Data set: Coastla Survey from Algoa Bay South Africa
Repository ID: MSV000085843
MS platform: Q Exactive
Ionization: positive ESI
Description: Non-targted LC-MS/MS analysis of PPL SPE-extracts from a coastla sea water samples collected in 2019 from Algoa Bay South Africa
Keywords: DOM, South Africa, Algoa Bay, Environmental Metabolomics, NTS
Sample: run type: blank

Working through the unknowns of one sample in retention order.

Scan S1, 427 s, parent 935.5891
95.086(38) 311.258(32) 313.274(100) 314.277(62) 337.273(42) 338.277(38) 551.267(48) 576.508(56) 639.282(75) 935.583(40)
By mass alone: 95.086 C7H11+.

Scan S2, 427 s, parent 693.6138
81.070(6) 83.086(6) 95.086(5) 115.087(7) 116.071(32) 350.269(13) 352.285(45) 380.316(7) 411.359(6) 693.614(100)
Formula candidates: C42H81N2O5+ (96% of fragment height). Assuming C42H81N2O5+: fragments: 411.359 C24H47N2O3+, 380.316 C23H42NO3+, 352.285 C21H38NO3+, 350.269 C21H36NO3+, 116.071 C5H10NO2+, 115.087 C5H11N2O+, 95.086 C7H11+, 83.086 C6H11+, 81.070 C6H9+.

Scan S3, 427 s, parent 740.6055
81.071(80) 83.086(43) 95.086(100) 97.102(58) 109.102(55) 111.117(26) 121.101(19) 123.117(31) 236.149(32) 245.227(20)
By mass alone: 111.117 C8H15+, 109.102 C8H13+, 97.102 C7H13+, 95.086 C7H11+, 83.086 C6H11+, 81.071 C6H9+. Formula candidates: C43H82NO8+ (100% of fragment height).

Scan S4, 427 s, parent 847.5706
449.197(18)[C28H25N4O2+] 463.212(29)[C29H27N4O2+] 475.212(19)[C27H29N3O5+•] 517.222(12) 535.234(40)[C32H31N4O4+] 536.242(17) 551.265(16)[C33H35N4O4+] 568.268(37)[C33H36N4O5+•] 569.276(100)[C33H37N4O5+] 847.573(63)[C53H75N4O5+ precursor]
Tentatively COC(=O)C1C(=O)c2c3[nH]c(c2C)C=c2[nH]c(c(C)c2C)=Cc2[nH]c(c(C)c2C)C=C2NC(=C31)C(CCC(=O)OCC=C(C)CCCC(C)CCCC(C)CCCC(C)C)C2C or a related isomer (C53H74N4O5, [M+H]+).

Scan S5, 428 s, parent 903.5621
503.244(85) 521.257(38)[C32H33N4O3+] 531.240(29) 537.250(92)[C32H33N4O4+] 538.257(86)[C29H36N3O7+] 565.244(66)[C33H33N4O5+] 591.260(42)[C35H35N4O5+] 607.255(33)[C35H35N4O6+] 625.266(100)[C35H37N4O7+] 903.562(38)[C55H75N4O7+ precursor]
Tentatively C=Cc1c(C)c2cc3nc(c4c5nc(cc6[nH]c(cc1[nH]2)c(C)c6CC)C(C)=C5C(=O)OC4(O)C(=O)OC)C(CCC(=O)OCC=C(C)CCCC(C)CCCC(C)CCCC(C)C)C3C or a related isomer (C55H74N4O7, [M+H]+). Likely class: Tetrapyrroles and derivatives.
Possible structures for C55H74N4O7 [M+H]+ (probability): C=Cc1c(C)c2cc3nc(c4c5nc(cc6[nH]c(cc1[nH]2)c(C)c6CC)C(C)=C5C(=O)OC4(O)C(=O)OC)C(CCC(=O)OCC=C(C)CCCC(C)CCCC(C)CCCC(C)C)C3C (60%); none of these (40%)

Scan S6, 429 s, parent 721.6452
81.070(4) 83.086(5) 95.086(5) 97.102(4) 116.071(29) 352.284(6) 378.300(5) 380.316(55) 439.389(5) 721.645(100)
Formula candidates: C44H85N2O5+ (100% of fragment height). Assuming C44H85N2O5+: assigned ions: 439.389 C26H51N2O3+, 380.316 C23H42NO3+, 378.300 C23H40NO3+, 352.284 C21H38NO3+, 116.071 C5H10NO2+, 97.102 C7H13+, 95.086 C7H11+, 83.086 C6H11+, 81.070 C6H9+.

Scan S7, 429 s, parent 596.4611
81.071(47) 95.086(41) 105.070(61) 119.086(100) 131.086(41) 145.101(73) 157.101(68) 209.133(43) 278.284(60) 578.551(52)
By mass alone: 157.101 C12H13+, 145.101 C11H13+, 131.086 C10H11+, 119.086 C9H11+, 105.070 C8H9+, 95.086 C7H11+, 81.071 C6H9+.

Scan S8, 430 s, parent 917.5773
479.245(11)[C30H31N4O2+] 503.245(19) 551.266(100)[C33H35N4O4+] 552.274(26)[C35H38NO5+] 565.245(12)[C33H33N4O5+] 579.261(20)[C34H35N4O5+] 607.255(11)[C35H35N4O6+] 621.272(22)[C36H37N4O6+] 639.282(45)[C36H39N4O7+] 917.577(13)[C56H77N4O7+ precursor]
Tentative composition C56H77N4O7+.
Possible structures for C56H76N4O7 [M+H]+ (probability): C=Cc1c(C)c2cc3nc(c4c5nc(cc6[nH]c(cc1[nH]2)c(C)c6CC)C(C)=C5C(=O)OC4(OC)C(=O)OC)C(CCC(=O)OCC=C(C)CCCC(C)CCCC(C)CCCC(C)C)C3C (16%); C=Cc1c2[nH]c(c1C)C=C1N=C(C(=C(O)C(=O)OC)C3=NC(=CC4=NC(=C2)C(C)=C4CC)C(C)=C3C(=O)OC)C(CCC(=O)OCC=C(C)CCCC(C)CCCC(C)CCCC(C)C)C1C (6%); none of these (78%)

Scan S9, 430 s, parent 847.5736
449.196(20)[C28H25N4O2+] 463.213(33)[C29H27N4O2+] 475.212(23)[C30H27N4O2+] 517.222(14) 535.234(37)[C32H31N4O4+] 536.241(17)[C32H32N4O4+•] 551.267(18)[C33H35N4O4+] 568.268(39)[C33H36N4O5+•] 569.276(100)[C33H37N4O5+] 847.573(68)[C53H75N4O5+ precursor]
Tentatively COC(=O)C1C(=O)c2c3[nH]c(c2C)C=c2[nH]c(c(C)c2C)=Cc2[nH]c(c(C)c2C)C=C2NC(=C31)C(CCC(=O)OCC=C(C)CCCC(C)CCCC(C)CCCC(C)C)C2C or a related isomer (C53H74N4O5, [M+H]+). Likely class: Tetrapyrroles and derivatives.

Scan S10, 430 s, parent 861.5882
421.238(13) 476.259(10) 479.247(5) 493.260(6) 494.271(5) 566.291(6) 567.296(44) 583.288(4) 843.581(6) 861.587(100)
Neutral losses: H2O to 843.581.

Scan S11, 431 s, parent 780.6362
86.097(5)[C5H12N+] 104.107(100)[C5H14NO+] 132.102(23)[C6H14NO2+] 150.078(14) 236.149(27)[C10H22NO5+] 252.144(6)[C10H22NO6+] 498.378(7)[C28H52NO6+] 500.394(5)[C28H54NO6+] 762.624(6)[C46H84NO7+] 780.635(85)[C46H86NO8+ precursor]
Tentative composition C46H86NO8+. This scan alone may not settle the call.

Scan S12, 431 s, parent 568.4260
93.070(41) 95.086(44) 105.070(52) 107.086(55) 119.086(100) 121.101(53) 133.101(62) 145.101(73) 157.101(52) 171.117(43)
By mass alone: 171.117 C13H15+, 157.101 C12H13+, 145.101 C11H13+, 133.101 C10H13+, 119.086 C9H11+, 107.086 C8H11+, 105.070 C8H9+, 95.086 C7H11+, 93.070 C7H9+. Formula candidates: C38H54N3O+ (100% of fragment height).

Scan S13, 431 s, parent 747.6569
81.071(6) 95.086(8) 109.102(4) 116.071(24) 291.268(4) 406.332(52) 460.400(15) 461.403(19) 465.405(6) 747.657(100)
By mass alone: 116.071 C5H10NO2+, 109.102 C8H13+, 95.086 C7H11+, 81.071 C6H9+.

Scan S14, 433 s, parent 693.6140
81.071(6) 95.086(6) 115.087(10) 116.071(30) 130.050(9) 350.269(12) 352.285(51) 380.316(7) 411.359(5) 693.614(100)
Formula candidates: C42H81N2O5+ (100% of fragment height). Assuming C42H81N2O5+: fragments: 411.359 C24H47N2O3+, 380.316 C23H42NO3+, 352.285 C21H38NO3+, 350.269 C21H36NO3+, 130.050 C5H8NO3+, 116.071 C5H10NO2+, 115.087 C5H11N2O+, 95.086 C7H11+, 81.071 C6H9+.

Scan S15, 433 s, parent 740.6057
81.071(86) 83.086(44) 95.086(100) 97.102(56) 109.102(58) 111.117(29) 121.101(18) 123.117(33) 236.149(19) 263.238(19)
By mass alone: 111.117 C8H15+, 109.102 C8H13+, 97.102 C7H13+, 95.086 C7H11+, 83.086 C6H11+, 81.071 C6H9+.

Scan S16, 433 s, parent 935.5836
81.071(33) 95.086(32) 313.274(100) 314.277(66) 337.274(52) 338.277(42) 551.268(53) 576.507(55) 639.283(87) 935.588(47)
By mass alone: 95.086 C7H11+, 81.071 C6H9+.

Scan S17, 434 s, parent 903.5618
503.244(72) 521.255(34) 537.250(99)[C32H33N4O4+] 538.258(90)[C29H36N3O7+] 547.233(29)[C33H31N4O4+] 565.244(59)[C33H33N4O5+] 591.259(33)[C35H35N4O5+] 607.256(52)[C35H35N4O6+] 625.266(100)[C35H37N4O7+] 903.562(33)[C55H75N4O7+ precursor]
Tentatively C=Cc1c(C)c2cc3nc(c4c5nc(cc6[nH]c(cc1[nH]2)c(C)c6CC)C(C)=C5C(=O)OC4(O)C(=O)OC)C(CCC(=O)OCC=C(C)CCCC(C)CCCC(C)CCCC(C)C)C3C or a related isomer (C55H74N4O7, [M+H]+). Likely class: Tetrapyrroles and derivatives.
Possible structures for C55H74N4O7 [M+H]+ (probability): C=Cc1c(C)c2cc3nc(c4c5nc(cc6[nH]c(cc1[nH]2)c(C)c6CC)C(C)=C5C(=O)OC4(O)C(=O)OC)C(CCC(=O)OCC=C(C)CCCC(C)CCCC(C)CCCC(C)C)C3C (60%); none of these (40%)

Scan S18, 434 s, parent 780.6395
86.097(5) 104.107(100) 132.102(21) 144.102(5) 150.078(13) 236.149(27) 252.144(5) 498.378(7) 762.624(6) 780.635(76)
By mass alone: 150.078 C6H8N5+, 132.102 C6H14NO2+, 104.107 C5H14NO+, 86.097 C5H12N+.

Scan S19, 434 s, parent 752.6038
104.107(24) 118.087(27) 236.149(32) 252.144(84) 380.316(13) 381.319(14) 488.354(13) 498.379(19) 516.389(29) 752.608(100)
Formula candidates: C44H82NO8+ (85% of fragment height). If right, neutral C44H81NO8, [M+H]+. Assuming C44H82NO8+: fragments: 516.389 C28H54NO7+, 498.379 C28H52NO6+, 380.316 C23H42NO3+, 252.144 C10H22NO6+, 236.149 C10H22NO5+, 118.087 C5H12NO2+, 104.107 C5H14NO+.

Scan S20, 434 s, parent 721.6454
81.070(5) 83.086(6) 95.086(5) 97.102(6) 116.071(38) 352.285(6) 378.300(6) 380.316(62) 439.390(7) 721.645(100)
Formula candidates: C44H85N2O5+ (100% of fragment height). Assuming C44H85N2O5+: fragment formulas: 439.390 C26H51N2O3+, 380.316 C23H42NO3+, 378.300 C23H40NO3+, 352.285 C21H38NO3+, 116.071 C5H10NO2+, 97.102 C7H13+, 95.086 C7H11+, 83.086 C6H11+, 81.070 C6H9+.

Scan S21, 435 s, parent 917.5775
503.245(20) 537.250(9)[C32H33N4O4+] 551.266(100)[C33H35N4O4+] 552.274(24)[C35H38NO5+] 565.245(14)[C33H33N4O5+] 579.261(17)[C34H35N4O5+] 607.255(10)[C35H35N4O6+] 621.271(23)[C36H37N4O6+] 639.282(44)[C36H39N4O7+] 917.577(12)[C56H77N4O7+ precursor]
Tentative composition C56H77N4O7+.
Possible structures for C56H76N4O7 [M+H]+ (probability): C=Cc1c(C)c2cc3nc(c4c5nc(cc6[nH]c(cc1[nH]2)c(C)c6CC)C(C)=C5C(=O)OC4(OC)C(=O)OC)C(CCC(=O)OCC=C(C)CCCC(C)CCCC(C)CCCC(C)C)C3C (16%); C=Cc1c2[nH]c(c1C)C=C1N=C(C(=C(O)C(=O)OC)C3=NC(=CC4=NC(=C2)C(C)=C4CC)C(C)=C3C(=O)OC)C(CCC(=O)OCC=C(C)CCCC(C)CCCC(C)CCCC(C)C)C1C (6%); none of these (78%)

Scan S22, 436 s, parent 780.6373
86.097(6)[C5H12N+] 104.107(100)[C5H14NO+] 132.102(22)[C6H14NO2+] 150.077(11) 236.149(27)[C10H22NO5+] 252.144(6)[C10H22NO6+] 498.378(7)[C28H52NO6+] 500.396(5)[C28H54NO6+] 762.624(7)[C46H84NO7+] 780.636(81)[C46H86NO8+ precursor]
Composition C46H86NO8+; not identified further. This scan alone may not settle the call.

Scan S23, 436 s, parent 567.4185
95.086(59)[C7H11+] 105.070(49)[C8H9+] 107.086(48)[C8H11+] 109.102(45)[C8H13+] 119.086(100)[C9H11+] 121.101(55) 133.065(74)[C9H9O+] 133.101(68)[C10H13+] 145.101(71)[C11H13+] 157.101(52)[C12H13+]
Tentatively 4'-hydroxyechinenone, CC(C=CC=C(C)C=CC1=C(C)C(=O)CCC1(C)C)=CC=CC=C(C)C=CC=C(C)C=CC1=C(C)C(O)CCC1(C)C or a related isomer (C40H54O2, [M+H]+).
Possible structures for C40H54O2 [M+H]+ (probability): 3'-Hydroxyechinenone, CC(C=CC=C(C)C=CC1=C(C)CC(O)CC1(C)C)=CC=CC=C(C)C=CC=C(C)C=CC1=C(C)C(=O)CCC1(C)C (17%); 4'-hydroxyechinenone, CC(C=CC=C(C)C=CC1=C(C)C(=O)CCC1(C)C)=CC=CC=C(C)C=CC=C(C)C=CC1=C(C)C(O)CCC1(C)C (10%); CC(C=CC=C(C)C=CC1=C(C)C(=O)CCC1(C)C)=CC=CC=C(C)C=CC=C(C)C=CC1=C(C)CCC(O)C1(C)C (4%); none of these (69%)

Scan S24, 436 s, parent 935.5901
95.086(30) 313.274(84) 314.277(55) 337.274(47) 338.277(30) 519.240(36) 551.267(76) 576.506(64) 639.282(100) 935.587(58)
By mass alone: 95.086 C7H11+.

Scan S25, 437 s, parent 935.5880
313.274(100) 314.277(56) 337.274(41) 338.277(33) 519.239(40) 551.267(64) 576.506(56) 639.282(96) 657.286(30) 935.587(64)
Unassigned.

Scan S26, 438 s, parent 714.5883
81.071(77)[C6H9+] 83.086(54)[C6H11+] 95.086(100)[C7H11+] 97.102(67)[C7H13+] 109.102(53)[C8H13+] 111.117(39)[C8H15+] 123.117(36) 137.133(23)[C10H17+] 217.195(50)[C16H25+] 235.206(44)[C16H27O+]
Tentatively 2,3-diacetyloxypropyl 12-hexadecanoyloxyoctadecanoate, CCCCCCCCCCCCCCCC(=O)OC(CCCCCC)CCCCCCCCCCC(=O)OCC(COC(C)=O)OC(C)=O or a related isomer (C41H76O8, [M+NH4]+).

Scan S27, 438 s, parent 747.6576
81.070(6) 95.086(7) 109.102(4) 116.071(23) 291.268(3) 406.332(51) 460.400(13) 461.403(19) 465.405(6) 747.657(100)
By mass alone: 116.071 C5H10NO2+, 109.102 C8H13+, 95.086 C7H11+, 81.070 C6H9+. Formula candidates: C46H87N2O5+ (91% of fragment height).

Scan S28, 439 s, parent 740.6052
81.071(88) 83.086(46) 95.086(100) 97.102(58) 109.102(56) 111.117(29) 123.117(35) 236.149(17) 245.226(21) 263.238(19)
By mass alone: 111.117 C8H15+, 109.102 C8H13+, 97.102 C7H13+, 95.086 C7H11+, 83.086 C6H11+, 81.071 C6H9+. Formula candidates: C43H82NO8+ (100% of fragment height).

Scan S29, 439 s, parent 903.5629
503.245(70) 521.255(34) 537.250(100)[C32H33N4O4+] 538.258(80) 547.235(31)[C33H31N4O4+] 565.244(61)[C33H33N4O5+] 607.256(40)[C35H35N4O6+] 625.266(98)[C35H37N4O7+] 885.554(21)[C55H73N4O6+] 903.562(29)[C55H75N4O7+ precursor]
Tentatively C=Cc1c(C)c2cc3nc(c4c5nc(cc6[nH]c(cc1[nH]2)c(C)c6CC)C(C)=C5C(=O)OC4(O)C(=O)OC)C(CCC(=O)OCC=C(C)CCCC(C)CCCC(C)CCCC(C)C)C3C or a related isomer (C55H74N4O7, [M+H]+).
Possible structures for C55H74N4O7 [M+H]+ (probability): C=Cc1c(C)c2cc3nc(c4c5nc(cc6[nH]c(cc1[nH]2)c(C)c6CC)C(C)=C5C(=O)OC4(O)C(=O)OC)C(CCC(=O)OCC=C(C)CCCC(C)CCCC(C)CCCC(C)C)C3C (61%); none of these (39%)

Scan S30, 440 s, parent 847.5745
449.196(21)[C28H25N4O2+] 463.212(31)[C29H27N4O2+] 475.213(21)[C30H27N4O2+] 517.225(12)[C34H31NO4+•] 535.235(36)[C32H31N4O4+] 536.242(19)[C32H32N4O4+•] 551.266(15)[C33H35N4O4+] 568.268(34)[C33H36N4O5+•] 569.276(100)[C33H37N4O5+] 847.574(68)[C53H75N4O5+ precursor]
Tentatively COC(=O)C1C(=O)c2c3[nH]c(c2C)C=c2[nH]c(c(C)c2C)=Cc2[nH]c(c(C)c2C)C=C2NC(=C31)C(CCC(=O)OCC=C(C)CCCC(C)CCCC(C)CCCC(C)C)C2C or a related isomer (C53H74N4O5, [M+H]+).

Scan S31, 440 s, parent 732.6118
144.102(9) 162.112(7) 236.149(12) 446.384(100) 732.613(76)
By mass alone: 162.112 C7H16NO3+, 144.102 C7H14NO2+.

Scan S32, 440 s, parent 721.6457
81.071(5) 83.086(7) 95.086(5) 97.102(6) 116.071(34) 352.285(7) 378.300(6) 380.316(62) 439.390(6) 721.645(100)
By mass alone: 116.071 C5H10NO2+, 97.102 C7H13+, 95.086 C7H11+, 83.086 C6H11+, 81.071 C6H9+. Formula candidates: C44H85N2O5+ (100% of fragment height).

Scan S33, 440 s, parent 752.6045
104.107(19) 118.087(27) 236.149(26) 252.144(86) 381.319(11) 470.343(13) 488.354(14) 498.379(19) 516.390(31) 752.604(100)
By mass alone: 118.087 C5H12NO2+, 104.107 C5H14NO+. Formula candidates: C44H82NO8+ (85% of fragment height).

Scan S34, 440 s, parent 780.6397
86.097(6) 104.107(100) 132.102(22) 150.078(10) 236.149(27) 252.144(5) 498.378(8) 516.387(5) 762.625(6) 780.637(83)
By mass alone: 150.078 C6H8N5+, 132.102 C6H14NO2+, 104.107 C5H14NO+, 86.097 C5H12N+.
